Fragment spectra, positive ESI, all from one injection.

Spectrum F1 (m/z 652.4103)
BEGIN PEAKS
87.0428, int 16 [C4H7O2+]
89.0589, int 101 [C4H9O2+ from *CCOCCO]
131.0659, int 10
133.0838, int 113 [C6H13O3+ from *CCOCCOCCO]
177.1101, int 65 [C8H17O4+ from *CCOCCOCCOCCO]
221.1365, int 19 [C10H21O5+ from *CCOCCOCCOCCOCCO]
265.1635, int 14 [C12H25O6+ from *CCOCCOCCOCCOCCOCCO]
309.1891, int 13 [C14H29O7+ from *CCOCCOCCOCCOCCOCCOCCO]
353.2115, int 9
591.3569, int 10
635.3823, int 290 [C28H59O15+ loss of NH3]
636.3864, int 112
637.3852, int 33
652.4084, int 999 [C28H62NO15+ (precursor)]
END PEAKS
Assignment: [M+NH4]+ of C28H58O15, probably HO-PEG14-OH, OCCOCCOCCOCCOCCOCCOCCOCCOCCOCCOCCOCCOCCOCCO. Likely class: Organooxygen compounds. (p = 0.83).
Possible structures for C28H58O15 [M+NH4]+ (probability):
- 0.83 HO-PEG14-OH, OCCOCCOCCOCCOCCOCCOCCOCCOCCOCCOCCOCCOCCOCCO
- 0.17 other

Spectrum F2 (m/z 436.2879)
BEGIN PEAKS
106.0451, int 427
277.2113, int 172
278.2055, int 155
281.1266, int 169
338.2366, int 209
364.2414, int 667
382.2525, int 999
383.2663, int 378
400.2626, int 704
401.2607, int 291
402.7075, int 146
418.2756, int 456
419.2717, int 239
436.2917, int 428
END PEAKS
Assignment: Losses from the precursor: H2O to 418.2756, 2 H2O to 400.2626, 3 H2O to 382.2525.

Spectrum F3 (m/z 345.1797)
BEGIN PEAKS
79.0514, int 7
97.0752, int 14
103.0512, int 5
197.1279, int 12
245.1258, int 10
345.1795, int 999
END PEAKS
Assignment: C19H25N2O4+; most likely C19H24N2O4 as [M+H]+. No structure assigned.

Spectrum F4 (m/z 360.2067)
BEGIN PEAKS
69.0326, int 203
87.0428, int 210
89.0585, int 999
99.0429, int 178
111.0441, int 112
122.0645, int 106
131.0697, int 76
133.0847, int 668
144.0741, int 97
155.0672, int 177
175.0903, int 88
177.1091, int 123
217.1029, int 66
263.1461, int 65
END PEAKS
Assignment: By mass alone: 131.0697 C6H11O3+, 89.0585 C4H9O2+, 87.0428 C4H7O2+. Possible markers: 89.0585 (polyethylene glycol unit).

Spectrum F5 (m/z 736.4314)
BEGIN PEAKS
87.0422, int 13 [C4H7O2+]
89.0586, int 43 [C4H9O2+]
99.0431, int 11 [C5H7O2+]
111.0413, int 8
133.0841, int 50 [C6H13O3+]
155.0682, int 17 [C8H11O3+]
177.1122, int 18
199.0953, int 8
719.4020, int 253 [C32H63O17+ loss of NH3]
720.4053, int 131
721.4074, int 40
736.4294, int 999 [C32H66NO17+ (precursor)]
END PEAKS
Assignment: Ion formula probably C32H66NO17+. (p = 0.56).

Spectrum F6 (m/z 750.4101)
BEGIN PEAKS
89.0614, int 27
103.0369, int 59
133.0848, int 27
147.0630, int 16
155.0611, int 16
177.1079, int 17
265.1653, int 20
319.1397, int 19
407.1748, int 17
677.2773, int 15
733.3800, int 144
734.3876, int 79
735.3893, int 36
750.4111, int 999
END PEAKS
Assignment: Losses from the precursor: NH3 to 733.3800. By mass alone: 133.0848 C6H13O3+, 103.0369 C4H7O3+. Possible markers: 133.0848 (polyethylene glycol unit).

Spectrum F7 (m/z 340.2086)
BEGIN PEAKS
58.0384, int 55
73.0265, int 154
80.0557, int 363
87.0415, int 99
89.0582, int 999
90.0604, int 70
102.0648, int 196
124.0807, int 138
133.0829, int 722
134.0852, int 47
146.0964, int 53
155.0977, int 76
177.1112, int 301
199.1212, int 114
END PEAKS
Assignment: By mass alone: 102.0648 C3H8N3O+, 89.0582 C4H9O2+. Possible markers: 89.0582 (polyethylene glycol unit).

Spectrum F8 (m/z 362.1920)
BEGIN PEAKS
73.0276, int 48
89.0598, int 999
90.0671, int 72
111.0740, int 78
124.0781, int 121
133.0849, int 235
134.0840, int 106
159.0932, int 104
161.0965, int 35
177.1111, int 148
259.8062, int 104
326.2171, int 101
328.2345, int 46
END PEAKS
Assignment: By mass alone: 133.0849 C6H13O3+, 89.0598 C4H9O2+. Possible markers: 133.0849 (polyethylene glycol unit), 89.0598 (polyethylene glycol unit).
